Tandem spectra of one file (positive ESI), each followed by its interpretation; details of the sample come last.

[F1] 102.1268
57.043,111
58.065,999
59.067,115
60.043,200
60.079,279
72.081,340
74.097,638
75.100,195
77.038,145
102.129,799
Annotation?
Tentative composition C6H16N+. This spectrum alone may not be enough to confirm it. RT 1488 s.
Candidates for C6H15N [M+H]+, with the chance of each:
- Triethylamine, CCN(CC)CC 44%
- something else 56%
Peak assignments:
- 102.129 C6H16N+ (precursor)
- 74.097 C4H12N+ (loss of C2H4)
- 72.081 C4H10N+ (loss of C2H6)
- 58.065 C3H8N+ (loss of C3H8)

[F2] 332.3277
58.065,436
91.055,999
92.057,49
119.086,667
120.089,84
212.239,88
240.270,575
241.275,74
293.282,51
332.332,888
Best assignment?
Tentative composition C23H42N+. RT 1497 s.
Candidates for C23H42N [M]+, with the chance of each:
- dodecyl-[(4-ethylphenyl)methyl]-dimethylazanium, CCCCCCCCCCCC[N+](C)(C)Cc1ccc(CC)cc1 27%
- Benzyl-dimethyl-tetradecylammonium, CCCCCCCCCCCCCC[N+](C)(C)Cc1ccccc1 8%
- dodecyl-dimethyl-(1-phenylpropan-2-yl)azanium, CCCCCCCCCCCC[N+](C)(C)C(C)Cc1ccccc1 6%
- something else 59%
Peak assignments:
- 332.332 C23H42N+ (precursor)
- 240.270 C16H34N+ (loss of C7H8)
- 119.086 C9H11+
- 91.055 C7H7+
- 58.065 C3H8N+

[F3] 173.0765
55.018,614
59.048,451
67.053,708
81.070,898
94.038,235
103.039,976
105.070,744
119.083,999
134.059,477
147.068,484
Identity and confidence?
Low-mass fragments fit 55.018 C3H3O+. RT 1439 s.

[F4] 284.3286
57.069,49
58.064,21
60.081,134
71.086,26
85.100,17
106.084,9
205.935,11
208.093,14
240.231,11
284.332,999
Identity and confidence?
[M]+ of C19H42N; probably cetrimonium, CCCCCCCCCCCCCCCC[N+](C)(C)C or a near isomer. Class: Organonitrogen compounds. This scan alone may not settle the call. RT 1531 s.
Candidates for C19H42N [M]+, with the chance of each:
- cetrimonium, CCCCCCCCCCCCCCCC[N+](C)(C)C 83%
- something else 17%
Peak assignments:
- 284.332 C19H42N+ (precursor)
- 71.086 C5H11+
- 60.081 C3H10N+
- 58.064 C3H8N+

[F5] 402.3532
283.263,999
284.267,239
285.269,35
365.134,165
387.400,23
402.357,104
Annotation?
Tentative composition C23H48NO4+. This scan alone may not settle the call. RT 1470 s.
Candidates, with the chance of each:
- 2-hexadecanoyloxyethyl-bis(2-hydroxyethyl)-methylazanium, CCCCCCCCCCCCCCCC(=O)OCC[N+](C)(CCO)CCO as [M]+ 49%
- 2-[2-[2-(methylamino)ethoxy]ethoxy]ethyl hexadecanoate, CCCCCCCCCCCCCCCC(=O)OCCOCCOCCNC as [M+H]+ 4%
- something else 47%
Peak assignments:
- 402.357 C23H48NO4+ (precursor)
- 283.263 C18H35O2+

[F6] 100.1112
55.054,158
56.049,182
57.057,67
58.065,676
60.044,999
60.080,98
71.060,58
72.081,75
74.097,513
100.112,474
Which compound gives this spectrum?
Likely formula C6H13N ([M+H]+, ion C6H14N+). RT 1414 s.
Peak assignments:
- 100.112 C6H14N+ (precursor)
- 74.097 C4H12N+ (loss of C2H2)
- 72.081 C4H10N+ (loss of C2H4)
- 60.080 C3H10N+ (loss of C3H4)
- 58.065 C3H8N+ (loss of C3H6)
- 56.049 C3H6N+ (loss of C3H8)
- 55.054 C4H7+ (loss of C2H7N)

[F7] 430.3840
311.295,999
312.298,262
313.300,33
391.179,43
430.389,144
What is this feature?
[M]+ of C25H52NO4; a weak lead is bis(2-hydroxyethyl)-methyl-(2-octadecanoyloxyethyl)azanium, CCCCCCCCCCCCCCCCCC(=O)OCC[N+](C)(CCO)CCO or something close to it. RT 1528 s.
Candidates, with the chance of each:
- bis(2-hydroxyethyl)-methyl-(2-octadecanoyloxyethyl)azanium, CCCCCCCCCCCCCCCCCC(=O)OCC[N+](C)(CCO)CCO as [M]+ 62%
- 2-(2-prop-2-enoxyethoxy)ethyl octadecanoate, C=CCOCCOCCOC(=O)CCCCCCCCCCCCCCCCC as [M+NH4]+ 4%
- 2-[2-[2-(methylamino)ethoxy]ethoxy]ethyl octadecanoate, CCCCCCCCCCCCCCCCCC(=O)OCCOCCOCCNC as [M+H]+ 3%
- something else 31%
Peak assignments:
- 430.389 C25H52NO4+ (precursor)
- 311.295 C20H39O2+

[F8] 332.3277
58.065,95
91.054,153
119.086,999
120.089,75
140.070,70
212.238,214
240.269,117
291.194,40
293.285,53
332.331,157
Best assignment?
[M]+ of C23H42N; a weak lead is dodecyl-[(4-ethylphenyl)methyl]-dimethylazanium, CCCCCCCCCCCC[N+](C)(C)Cc1ccc(CC)cc1 or something close to it. RT 1429 s.
Candidates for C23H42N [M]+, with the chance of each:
- dodecyl-[(4-ethylphenyl)methyl]-dimethylazanium, CCCCCCCCCCCC[N+](C)(C)Cc1ccc(CC)cc1 69%
- something else 31%
Peak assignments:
- 332.331 C23H42N+ (precursor)
- 240.269 C16H34N+ (loss of C7H8)
- 212.238 C14H30N+
- 119.086 C9H11+
- 91.054 C7H7+
- 58.065 C3H8N+

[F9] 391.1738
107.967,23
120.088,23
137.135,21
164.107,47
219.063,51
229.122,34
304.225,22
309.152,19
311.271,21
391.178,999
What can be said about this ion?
Unassigned. RT 1451 s.

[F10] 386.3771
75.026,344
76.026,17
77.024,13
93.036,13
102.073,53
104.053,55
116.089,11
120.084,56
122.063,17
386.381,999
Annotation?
Candidate ion formulas, none certain: C24H52NS+, score 0.09. RT 1510 s.

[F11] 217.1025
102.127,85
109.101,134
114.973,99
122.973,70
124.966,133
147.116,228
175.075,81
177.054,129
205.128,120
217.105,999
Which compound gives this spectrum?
Unknown. RT 1449 s.

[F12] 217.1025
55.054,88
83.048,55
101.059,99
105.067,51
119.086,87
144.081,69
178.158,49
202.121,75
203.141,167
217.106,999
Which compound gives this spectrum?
Tentative composition C8H18NaO5+. This spectrum alone may not be enough to confirm it. RT 1508 s.

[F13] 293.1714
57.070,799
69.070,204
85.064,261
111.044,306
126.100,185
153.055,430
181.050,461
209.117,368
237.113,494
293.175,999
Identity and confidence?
Low-mass fragments fit 69.070 C5H9+, 57.070 C4H9+. RT 1406 s.

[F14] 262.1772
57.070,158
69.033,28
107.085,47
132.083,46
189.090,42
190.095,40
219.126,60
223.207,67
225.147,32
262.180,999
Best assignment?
Tentative composition C16H24NO2+. RT 1437 s.
Peak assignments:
- 262.180 C16H24NO2+ (precursor)
- 219.126 C13H17NO2+•
- 107.085 C8H11+
- 69.033 C4H5O+
- 57.070 C4H9+

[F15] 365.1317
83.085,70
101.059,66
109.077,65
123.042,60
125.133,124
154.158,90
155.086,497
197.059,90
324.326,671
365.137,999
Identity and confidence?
Tentative composition C20H22NaO5+. This scan alone may not settle the call. RT 1513 s.
Peak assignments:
- 365.137 C20H22NaO5+ (precursor)
- 197.059 C13H9O2+
- 155.086 C12H11+
- 125.133 C9H17+
- 123.042 C5H8NaO2+
- 101.059 C5H9O2+
- 83.085 C6H11+

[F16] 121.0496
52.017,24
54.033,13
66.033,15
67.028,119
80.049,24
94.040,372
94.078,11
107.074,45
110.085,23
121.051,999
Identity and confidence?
Tentatively Purine, c1ncc2nc[nH]c2n1 (C5H4N4, [M+H]+). RT 1488 s.
Candidates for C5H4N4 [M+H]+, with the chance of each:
- Purine, c1ncc2nc[nH]c2n1 68%
- 2,4,7,8-tetrazabicyclo[4.2.1]nona-1(8),2,4,6(9)-tetraene, C1=NC=Nc2cc1[nH]n2 3%
- something else 29%
Peak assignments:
- 121.051 C5H5N4+ (precursor)
- 94.040 C4H4N3+ (loss of HCN)
- 67.028 C3H3N2+ (loss of C2H2N2)

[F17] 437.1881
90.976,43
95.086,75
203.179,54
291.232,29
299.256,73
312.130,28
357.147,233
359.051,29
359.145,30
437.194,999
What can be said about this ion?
Precursor loses C6H6 to 359.145. Low-mass fragments fit 95.086 C7H11+. RT 1406 s.

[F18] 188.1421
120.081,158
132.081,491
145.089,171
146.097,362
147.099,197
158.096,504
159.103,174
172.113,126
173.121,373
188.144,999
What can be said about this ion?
Likely formula C13H17N ([M+H]+, ion C13H18N+). RT 1490 s.
Peak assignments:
- 188.144 C13H18N+ (precursor)
- 173.121 C12H15N+•
- 172.113 C12H14N+ (loss of CH4)
- 159.103 C11H13N+•
- 158.096 C11H12N+ (loss of C2H6)
- 146.097 C10H12N+ (loss of C3H6)
- 145.089 C10H11N+•
- 132.081 C9H10N+ (loss of C4H8)
- 120.081 C8H10N+ (loss of C5H8)

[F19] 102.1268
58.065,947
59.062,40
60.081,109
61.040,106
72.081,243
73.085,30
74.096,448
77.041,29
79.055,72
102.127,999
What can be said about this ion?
Tentatively Triethylamine, CCN(CC)CC (C6H15N, [M+H]+). RT 1403 s.
Candidates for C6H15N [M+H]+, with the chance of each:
- Triethylamine, CCN(CC)CC 63%
- something else 37%
Peak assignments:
- 102.127 C6H16N+ (precursor)
- 74.096 C4H12N+ (loss of C2H4)
- 72.081 C4H10N+ (loss of C2H6)
- 60.081 C3H10N+ (loss of C3H6)
- 58.065 C3H8N+ (loss of C3H8)

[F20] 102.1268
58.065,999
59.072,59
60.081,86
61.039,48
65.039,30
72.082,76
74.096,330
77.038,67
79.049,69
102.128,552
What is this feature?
Tentatively Triethylamine, CCN(CC)CC (C6H15N, [M+H]+). RT 1457 s.
Candidates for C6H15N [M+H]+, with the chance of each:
- Triethylamine, CCN(CC)CC 63%
- something else 37%
Peak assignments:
- 102.128 C6H16N+ (precursor)
- 74.096 C4H12N+ (loss of C2H4)
- 60.081 C3H10N+ (loss of C3H6)
- 58.065 C3H8N+ (loss of C3H8)

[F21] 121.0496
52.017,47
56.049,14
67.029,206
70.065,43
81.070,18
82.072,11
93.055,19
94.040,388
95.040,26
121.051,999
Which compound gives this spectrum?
[M+H]+ of C5H4N4, probably Purine, c1ncc2nc[nH]c2n1. This scan alone may not settle the call. RT 1548 s.
Candidates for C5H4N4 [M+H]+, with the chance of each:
- Purine, c1ncc2nc[nH]c2n1 80%
- something else 20%
Peak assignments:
- 121.051 C5H5N4+ (precursor)
- 94.040 C4H4N3+ (loss of HCN)
- 67.029 C3H3N2+ (loss of C2H2N2)

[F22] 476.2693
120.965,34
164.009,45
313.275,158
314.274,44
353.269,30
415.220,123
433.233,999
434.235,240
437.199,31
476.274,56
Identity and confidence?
Tentatively the lipid LPE 16:0 (C21H44NO7P, [M+Na]+). RT 1475 s.
Peak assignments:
- 476.274 C21H44NNaO7P+ (precursor)
- 433.233 C19H39NaO7P+ (loss of C2H5N)
- 415.220 C19H37NaO6P+ (loss of C2H7NO)
- 313.275 C19H37O3+
- 164.009 C2H8NNaO4P+

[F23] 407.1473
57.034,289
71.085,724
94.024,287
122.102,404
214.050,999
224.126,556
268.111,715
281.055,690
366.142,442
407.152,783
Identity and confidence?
Low-mass fragments fit 71.085 C5H11+, 57.034 C3H5O+. RT 1446 s.

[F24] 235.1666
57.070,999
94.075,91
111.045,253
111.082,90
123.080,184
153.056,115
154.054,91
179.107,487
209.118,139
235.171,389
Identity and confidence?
Likely formula C15H22O2 ([M+H]+, ion C15H23O2+). RT 1513 s.
Peak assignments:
- 235.171 C15H23O2+ (precursor)
- 179.107 C11H15O2+ (loss of C4H8)
- 123.080 C8H11O+
- 111.045 C6H7O2+
- 57.070 C4H9+

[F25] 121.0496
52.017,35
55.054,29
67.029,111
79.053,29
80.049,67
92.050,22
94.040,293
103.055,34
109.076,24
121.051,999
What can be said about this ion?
[M+H]+ of C5H4N4, probably Purine, c1ncc2nc[nH]c2n1. This scan alone may not settle the call. RT 1465 s.
Candidates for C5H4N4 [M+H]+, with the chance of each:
- Purine, c1ncc2nc[nH]c2n1 80%
- something else 20%
Peak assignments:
- 121.051 C5H5N4+ (precursor)
- 94.040 C4H4N3+ (loss of HCN)
- 67.029 C3H3N2+ (loss of C2H2N2)

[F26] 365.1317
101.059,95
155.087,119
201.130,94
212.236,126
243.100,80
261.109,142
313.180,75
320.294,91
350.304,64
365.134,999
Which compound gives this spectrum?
Unknown. RT 1424 s.

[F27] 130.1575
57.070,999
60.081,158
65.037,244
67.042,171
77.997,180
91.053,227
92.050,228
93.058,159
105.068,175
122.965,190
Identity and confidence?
Tentative composition C8H20N+. Some main peaks are unassigned, so the spectrum may be mixed. RT 1416 s.

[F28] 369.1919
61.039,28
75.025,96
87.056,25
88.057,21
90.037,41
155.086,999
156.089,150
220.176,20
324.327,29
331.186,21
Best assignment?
Low-mass fragments fit 155.086 C12H11+. Candidate ion formulas, none certain: C17H29N4O3S+, score 0.23. RT 1452 s.

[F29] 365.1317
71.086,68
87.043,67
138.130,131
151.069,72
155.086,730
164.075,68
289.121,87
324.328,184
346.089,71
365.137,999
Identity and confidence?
Tentative composition C20H22NaO5+. This scan alone may not settle the call. RT 1480 s.
Peak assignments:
- 365.137 C20H22NaO5+ (precursor)
- 289.121 C18H18NaO2+ (loss of C2H4O3)
- 155.086 C12H11+
- 71.086 C5H11+

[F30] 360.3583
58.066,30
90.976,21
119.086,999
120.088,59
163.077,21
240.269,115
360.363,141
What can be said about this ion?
[M]+ of C25H46N; a weak lead is (4-ethylphenyl)methyl-dimethyl-tetradecylazanium, CCCCCCCCCCCCCC[N+](C)(C)Cc1ccc(CC)cc1 or something close to it. Class: Benzene and substituted derivatives. RT 1508 s.
Candidates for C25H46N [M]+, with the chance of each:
- (4-ethylphenyl)methyl-dimethyl-tetradecylazanium, CCCCCCCCCCCCCC[N+](C)(C)Cc1ccc(CC)cc1 61%
- something else 39%
Peak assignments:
- 360.363 C25H46N+ (precursor)
- 240.269 C16H34N+
- 119.086 C9H11+

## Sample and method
Species: Streptomyces sp.
Study design: An endophytic Streptomyces strain from Citrus was cultured in two media and analysed by LC-MS for molecular networking. Culture broth (Meio) and mycelium (Micelio) extracts, some with XAD resin, were compared.
This injection: material: mycelium; strain: CBMAI 2043; medium: GYM
Dataset: Endophytic Streptomyces sp. CBMAI 2043
